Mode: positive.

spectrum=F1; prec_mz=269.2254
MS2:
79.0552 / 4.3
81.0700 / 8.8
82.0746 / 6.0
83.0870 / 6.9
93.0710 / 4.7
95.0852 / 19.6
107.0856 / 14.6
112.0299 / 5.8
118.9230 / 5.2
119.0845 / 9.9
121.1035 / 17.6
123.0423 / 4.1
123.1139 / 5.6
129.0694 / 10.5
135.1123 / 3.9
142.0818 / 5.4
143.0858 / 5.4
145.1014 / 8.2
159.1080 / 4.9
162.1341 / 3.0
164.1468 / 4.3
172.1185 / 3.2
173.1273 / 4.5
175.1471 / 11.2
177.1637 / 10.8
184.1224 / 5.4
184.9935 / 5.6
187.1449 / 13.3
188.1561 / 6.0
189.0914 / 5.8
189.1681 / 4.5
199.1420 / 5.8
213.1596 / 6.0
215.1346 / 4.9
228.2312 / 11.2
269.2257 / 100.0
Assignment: Best ion formula, uncertain: C20H29+. RT = 9.6 min

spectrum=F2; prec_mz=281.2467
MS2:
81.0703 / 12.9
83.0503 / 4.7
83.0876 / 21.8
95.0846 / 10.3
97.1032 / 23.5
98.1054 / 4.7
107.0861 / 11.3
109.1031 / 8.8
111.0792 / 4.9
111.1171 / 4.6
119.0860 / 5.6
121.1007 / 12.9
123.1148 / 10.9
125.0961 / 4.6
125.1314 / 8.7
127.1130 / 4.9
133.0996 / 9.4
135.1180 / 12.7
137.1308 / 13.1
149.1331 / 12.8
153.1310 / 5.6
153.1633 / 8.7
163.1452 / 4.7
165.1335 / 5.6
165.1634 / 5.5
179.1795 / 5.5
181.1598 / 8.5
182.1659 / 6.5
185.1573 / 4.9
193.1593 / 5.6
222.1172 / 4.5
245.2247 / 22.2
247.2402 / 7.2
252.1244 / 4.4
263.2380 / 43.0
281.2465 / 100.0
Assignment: Ion formula C18H33O2+; adduct and structure open. A better scan would help confirm this. RT = 9.6 min

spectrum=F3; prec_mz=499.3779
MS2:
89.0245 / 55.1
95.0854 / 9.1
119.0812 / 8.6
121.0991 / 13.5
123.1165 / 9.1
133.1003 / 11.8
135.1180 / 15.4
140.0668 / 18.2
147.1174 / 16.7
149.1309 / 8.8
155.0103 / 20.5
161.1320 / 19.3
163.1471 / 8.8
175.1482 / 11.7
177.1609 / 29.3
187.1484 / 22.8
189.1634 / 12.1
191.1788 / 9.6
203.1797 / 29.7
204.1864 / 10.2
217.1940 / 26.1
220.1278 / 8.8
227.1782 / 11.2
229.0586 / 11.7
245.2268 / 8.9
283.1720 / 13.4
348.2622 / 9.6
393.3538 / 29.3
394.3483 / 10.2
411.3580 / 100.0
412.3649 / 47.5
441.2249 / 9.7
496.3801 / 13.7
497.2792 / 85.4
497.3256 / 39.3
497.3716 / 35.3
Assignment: Best ion formula, uncertain: C32H51O4+. Some main peaks are unassigned, so the spectrum may be mixed. RT = 9.6 min

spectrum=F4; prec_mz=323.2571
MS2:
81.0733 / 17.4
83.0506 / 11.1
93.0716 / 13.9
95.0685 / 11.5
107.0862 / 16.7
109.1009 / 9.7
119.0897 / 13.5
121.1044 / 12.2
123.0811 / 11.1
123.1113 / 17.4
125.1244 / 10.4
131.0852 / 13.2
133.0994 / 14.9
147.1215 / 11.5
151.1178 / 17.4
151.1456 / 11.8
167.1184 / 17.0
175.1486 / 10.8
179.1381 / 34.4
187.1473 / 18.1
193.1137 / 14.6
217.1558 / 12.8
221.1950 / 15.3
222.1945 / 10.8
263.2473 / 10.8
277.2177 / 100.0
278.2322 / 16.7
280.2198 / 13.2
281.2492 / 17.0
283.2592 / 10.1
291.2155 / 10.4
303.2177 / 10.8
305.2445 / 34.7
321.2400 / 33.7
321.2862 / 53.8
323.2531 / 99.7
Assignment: Small ions: 123.0811 C8H11O+, 109.1009 C8H13+, 107.0862 C8H11+. No confident formula. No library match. RT = 9.6 min

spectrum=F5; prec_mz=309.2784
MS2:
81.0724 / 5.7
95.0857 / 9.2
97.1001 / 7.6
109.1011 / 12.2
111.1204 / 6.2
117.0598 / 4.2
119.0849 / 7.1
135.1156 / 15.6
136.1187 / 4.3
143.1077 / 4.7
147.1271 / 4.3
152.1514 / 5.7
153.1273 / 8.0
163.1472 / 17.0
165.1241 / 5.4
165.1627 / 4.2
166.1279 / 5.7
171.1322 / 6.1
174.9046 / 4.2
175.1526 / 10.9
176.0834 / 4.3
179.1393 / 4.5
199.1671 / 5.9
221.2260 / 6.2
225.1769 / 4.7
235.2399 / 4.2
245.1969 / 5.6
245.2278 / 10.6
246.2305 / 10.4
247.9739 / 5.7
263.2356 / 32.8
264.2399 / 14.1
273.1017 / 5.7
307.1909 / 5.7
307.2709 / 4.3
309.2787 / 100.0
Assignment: Likely the lipid FA 18:2 ethyl ester (C20H36O2, [M+H]+). RT = 9.6 min

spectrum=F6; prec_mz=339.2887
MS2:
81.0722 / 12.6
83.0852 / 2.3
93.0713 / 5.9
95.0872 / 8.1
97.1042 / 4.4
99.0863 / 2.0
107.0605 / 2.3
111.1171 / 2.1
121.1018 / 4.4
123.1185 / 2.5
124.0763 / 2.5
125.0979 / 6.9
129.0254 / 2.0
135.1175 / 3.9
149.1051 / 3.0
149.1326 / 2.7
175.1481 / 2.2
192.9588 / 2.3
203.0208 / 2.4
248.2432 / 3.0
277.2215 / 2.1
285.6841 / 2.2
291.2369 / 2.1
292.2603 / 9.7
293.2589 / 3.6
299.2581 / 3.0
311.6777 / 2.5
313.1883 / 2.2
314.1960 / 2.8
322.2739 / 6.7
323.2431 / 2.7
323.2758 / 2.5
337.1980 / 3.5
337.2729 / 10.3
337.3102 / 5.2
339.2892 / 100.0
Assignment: Ion formula C21H39O3+; adduct and structure open. RT = 9.7 min

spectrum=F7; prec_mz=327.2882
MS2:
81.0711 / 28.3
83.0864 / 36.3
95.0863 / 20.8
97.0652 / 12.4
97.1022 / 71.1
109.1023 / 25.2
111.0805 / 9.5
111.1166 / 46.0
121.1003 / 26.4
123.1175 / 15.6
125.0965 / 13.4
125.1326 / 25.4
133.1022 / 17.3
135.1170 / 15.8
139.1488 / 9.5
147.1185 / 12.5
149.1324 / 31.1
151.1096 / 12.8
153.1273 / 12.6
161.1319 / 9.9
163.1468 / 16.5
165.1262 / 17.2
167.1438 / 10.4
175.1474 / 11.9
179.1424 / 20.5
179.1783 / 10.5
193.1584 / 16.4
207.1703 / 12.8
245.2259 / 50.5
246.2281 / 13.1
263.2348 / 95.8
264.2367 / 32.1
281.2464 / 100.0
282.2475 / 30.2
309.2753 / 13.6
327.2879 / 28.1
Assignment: Ion formula C20H39O3+; adduct and structure open. A better scan would help confirm this. RT = 9.5 min.
Peak assignments: 83.0864 C6H11+; 95.0863 C7H11+; 97.0652 C6H9O+; 111.0805 C7H11O+; 111.1166 C8H15+; 121.1003 C9H13+; 123.1175 C9H15+; 125.0965 C8H13O+; 125.1326 C9H17+; 133.1022 C10H13+; 135.1170 C10H15+; 139.1488 C10H19+; 149.1324 C11H17+; 153.1273 C10H17O+; 161.1319 C12H17+; 167.1438 C11H19O+; 175.1474 C13H19+; 179.1424 C12H19O+; 245.2259 C18H29+ (loss of C2H10O3); 281.2464 C18H33O2+ (loss of C2H6O); 327.2879 precursor

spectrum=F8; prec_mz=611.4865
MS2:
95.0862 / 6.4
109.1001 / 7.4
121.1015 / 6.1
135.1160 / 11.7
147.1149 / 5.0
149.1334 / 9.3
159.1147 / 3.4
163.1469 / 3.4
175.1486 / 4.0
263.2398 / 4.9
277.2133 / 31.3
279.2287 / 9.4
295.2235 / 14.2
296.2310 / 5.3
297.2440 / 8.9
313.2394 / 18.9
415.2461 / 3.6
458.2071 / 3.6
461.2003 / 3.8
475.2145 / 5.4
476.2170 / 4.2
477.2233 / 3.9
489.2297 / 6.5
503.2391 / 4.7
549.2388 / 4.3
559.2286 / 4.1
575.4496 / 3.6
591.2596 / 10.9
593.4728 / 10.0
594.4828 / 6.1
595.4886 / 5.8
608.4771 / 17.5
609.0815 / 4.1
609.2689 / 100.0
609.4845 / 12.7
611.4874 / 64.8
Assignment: Best ion formula, uncertain: C36H67O7+. A better scan would help confirm this. Some main peaks are unassigned, so the spectrum may be mixed. RT = 9.5 min

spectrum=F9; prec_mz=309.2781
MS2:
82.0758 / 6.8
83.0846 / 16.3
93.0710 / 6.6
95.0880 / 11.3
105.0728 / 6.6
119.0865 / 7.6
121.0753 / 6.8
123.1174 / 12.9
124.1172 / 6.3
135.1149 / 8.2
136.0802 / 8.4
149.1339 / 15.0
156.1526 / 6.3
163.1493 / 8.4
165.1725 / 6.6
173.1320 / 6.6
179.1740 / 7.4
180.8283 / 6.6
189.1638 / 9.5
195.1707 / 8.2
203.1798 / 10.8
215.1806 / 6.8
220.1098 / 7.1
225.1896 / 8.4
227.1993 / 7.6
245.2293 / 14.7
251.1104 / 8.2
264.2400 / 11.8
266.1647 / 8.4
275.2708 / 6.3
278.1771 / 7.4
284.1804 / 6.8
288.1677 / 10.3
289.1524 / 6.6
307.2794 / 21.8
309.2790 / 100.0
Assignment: Best ion formula, uncertain: C20H37O2+. RT = 9.6 min

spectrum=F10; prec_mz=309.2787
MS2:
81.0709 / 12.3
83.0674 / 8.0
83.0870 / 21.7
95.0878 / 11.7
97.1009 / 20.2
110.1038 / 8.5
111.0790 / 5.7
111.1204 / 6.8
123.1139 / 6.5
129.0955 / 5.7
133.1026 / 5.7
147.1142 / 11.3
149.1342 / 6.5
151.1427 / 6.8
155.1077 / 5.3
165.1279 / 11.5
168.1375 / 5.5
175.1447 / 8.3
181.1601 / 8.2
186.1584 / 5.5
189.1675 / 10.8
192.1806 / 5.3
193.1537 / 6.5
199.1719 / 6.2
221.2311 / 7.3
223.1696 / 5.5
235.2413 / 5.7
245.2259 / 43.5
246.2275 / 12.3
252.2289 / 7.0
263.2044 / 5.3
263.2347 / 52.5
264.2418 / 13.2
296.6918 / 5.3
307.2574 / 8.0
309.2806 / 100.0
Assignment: Ion formula C20H37O2+; adduct and structure open. A better scan would help confirm this. RT = 9.7 min

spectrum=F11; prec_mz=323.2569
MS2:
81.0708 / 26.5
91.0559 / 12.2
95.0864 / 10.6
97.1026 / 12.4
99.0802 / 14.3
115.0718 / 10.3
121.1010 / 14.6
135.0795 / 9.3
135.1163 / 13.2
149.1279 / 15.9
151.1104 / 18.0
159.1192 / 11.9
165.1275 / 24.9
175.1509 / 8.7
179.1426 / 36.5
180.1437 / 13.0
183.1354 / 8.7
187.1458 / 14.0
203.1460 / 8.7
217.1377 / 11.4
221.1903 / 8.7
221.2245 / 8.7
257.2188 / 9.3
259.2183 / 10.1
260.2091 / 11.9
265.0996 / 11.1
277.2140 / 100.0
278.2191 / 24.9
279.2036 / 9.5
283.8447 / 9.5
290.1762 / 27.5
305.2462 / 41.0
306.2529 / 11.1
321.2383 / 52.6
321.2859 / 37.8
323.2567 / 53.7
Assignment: Likely formula C20H34O3 ([M+H]+, ion C20H35O3+). RT = 9.6 min

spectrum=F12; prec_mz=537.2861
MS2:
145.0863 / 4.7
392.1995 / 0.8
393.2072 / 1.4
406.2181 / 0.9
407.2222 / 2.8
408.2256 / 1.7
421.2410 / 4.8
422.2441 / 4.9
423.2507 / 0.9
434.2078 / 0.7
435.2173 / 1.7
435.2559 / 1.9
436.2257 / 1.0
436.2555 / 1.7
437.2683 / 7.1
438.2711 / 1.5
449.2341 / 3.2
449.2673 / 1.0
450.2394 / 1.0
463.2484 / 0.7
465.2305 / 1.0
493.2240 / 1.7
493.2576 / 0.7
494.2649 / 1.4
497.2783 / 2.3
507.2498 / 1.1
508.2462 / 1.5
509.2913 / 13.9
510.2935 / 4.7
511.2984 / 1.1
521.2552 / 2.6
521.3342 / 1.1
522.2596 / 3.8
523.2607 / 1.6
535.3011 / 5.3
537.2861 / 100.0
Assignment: Likely formula C33H36N4O3 ([M+H]+, ion C33H37N4O3+). Class: Tetrapyrroles and derivatives. RT = 9.6 min.
Peak assignments: 145.0863 C7H13O3+; 393.2072 C26H25N4+; 406.2181 C29H28NO+; 407.2222 C27H27N4+; 421.2410 C30H31NO+•; 422.2441 C25H32N3O3+; 435.2173 C28H27N4O+; 437.2683 C29H33N4+; 449.2341 C29H29N4O+ (loss of C4H8O2); 463.2484 C30H31N4O+ (loss of C3H6O2); 493.2240 C30H29N4O3+ (loss of C3H8); 493.2576 C31H33N4O2+ (loss of C2H4O); 497.2783 C32H37N2O3+ (loss of CN2); 508.2462 C31H32N4O3+•; 509.2913 C32H37N4O2+ (loss of CO); 521.2552 C32H33N4O3+ (loss of CH4); 537.2861 precursor

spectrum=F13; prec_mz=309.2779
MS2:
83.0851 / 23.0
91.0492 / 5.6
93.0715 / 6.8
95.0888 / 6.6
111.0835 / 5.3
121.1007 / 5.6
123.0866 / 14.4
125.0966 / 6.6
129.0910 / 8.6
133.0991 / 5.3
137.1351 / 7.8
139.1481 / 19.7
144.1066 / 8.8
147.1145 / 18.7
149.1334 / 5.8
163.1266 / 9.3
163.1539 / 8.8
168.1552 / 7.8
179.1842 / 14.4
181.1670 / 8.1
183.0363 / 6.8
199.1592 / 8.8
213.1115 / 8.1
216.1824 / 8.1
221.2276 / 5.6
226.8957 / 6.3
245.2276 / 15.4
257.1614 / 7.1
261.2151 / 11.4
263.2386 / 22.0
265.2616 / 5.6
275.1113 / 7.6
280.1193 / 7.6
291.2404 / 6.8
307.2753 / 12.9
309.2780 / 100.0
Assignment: Ion formula C20H37O2+; adduct and structure open. RT = 9.6 min

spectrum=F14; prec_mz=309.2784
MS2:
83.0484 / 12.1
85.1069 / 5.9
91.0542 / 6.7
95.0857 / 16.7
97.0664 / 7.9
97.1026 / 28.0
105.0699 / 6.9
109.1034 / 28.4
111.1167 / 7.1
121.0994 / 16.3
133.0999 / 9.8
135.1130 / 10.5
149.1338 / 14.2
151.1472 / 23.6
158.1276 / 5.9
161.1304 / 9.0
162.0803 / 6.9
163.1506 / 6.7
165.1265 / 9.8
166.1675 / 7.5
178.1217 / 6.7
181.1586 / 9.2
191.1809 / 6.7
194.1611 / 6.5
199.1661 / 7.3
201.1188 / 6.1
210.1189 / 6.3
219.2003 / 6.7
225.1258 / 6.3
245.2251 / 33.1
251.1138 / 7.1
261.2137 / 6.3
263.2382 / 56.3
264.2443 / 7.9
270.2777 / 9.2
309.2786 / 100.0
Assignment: Likely the lipid FA 18:2 ethyl ester (C20H36O2, [M+H]+). RT = 9.7 min

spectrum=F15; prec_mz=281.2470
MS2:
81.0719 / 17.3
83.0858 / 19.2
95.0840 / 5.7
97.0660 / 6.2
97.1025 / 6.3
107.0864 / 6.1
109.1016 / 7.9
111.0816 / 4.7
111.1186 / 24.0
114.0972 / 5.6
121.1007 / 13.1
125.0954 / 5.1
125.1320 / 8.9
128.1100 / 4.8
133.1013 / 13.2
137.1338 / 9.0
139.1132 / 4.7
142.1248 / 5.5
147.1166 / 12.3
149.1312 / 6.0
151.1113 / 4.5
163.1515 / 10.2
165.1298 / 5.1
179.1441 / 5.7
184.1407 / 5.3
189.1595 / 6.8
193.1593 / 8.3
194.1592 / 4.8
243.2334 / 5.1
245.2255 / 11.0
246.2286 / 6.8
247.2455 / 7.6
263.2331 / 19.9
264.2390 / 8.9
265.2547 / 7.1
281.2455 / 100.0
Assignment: Neutral losses: 2 H2O to 245.2255. Small ions: 125.1320 C9H17+, 121.1007 C9H13+, 109.1016 C8H13+, 83.0858 C6H11+. No confident formula. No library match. RT = 9.6 min

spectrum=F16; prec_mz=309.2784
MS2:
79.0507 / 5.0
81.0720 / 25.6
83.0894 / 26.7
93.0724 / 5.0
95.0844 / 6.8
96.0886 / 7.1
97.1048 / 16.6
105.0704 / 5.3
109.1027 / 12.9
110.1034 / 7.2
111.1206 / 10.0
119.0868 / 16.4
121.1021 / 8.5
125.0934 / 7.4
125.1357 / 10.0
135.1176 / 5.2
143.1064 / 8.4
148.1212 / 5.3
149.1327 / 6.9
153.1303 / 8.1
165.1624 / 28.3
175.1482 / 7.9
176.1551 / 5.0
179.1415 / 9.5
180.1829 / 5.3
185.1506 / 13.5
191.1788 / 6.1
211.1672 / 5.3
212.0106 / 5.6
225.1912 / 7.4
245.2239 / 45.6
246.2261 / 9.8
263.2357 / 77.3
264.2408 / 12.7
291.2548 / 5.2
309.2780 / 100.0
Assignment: Ion formula C20H37O2+; adduct and structure open. A better scan would help confirm this. RT = 9.7 min

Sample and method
Organism or sample type: Mus musculus
Mass spectrometer: maXis
Run details: material: feces; time: 2-3 months; method: reverse phase C18, ESI positive, maXis Impact HD; antibiotics: none; strain: FVB; treatment: normal chow diet; extract: ethanol-water (9:1)
Title: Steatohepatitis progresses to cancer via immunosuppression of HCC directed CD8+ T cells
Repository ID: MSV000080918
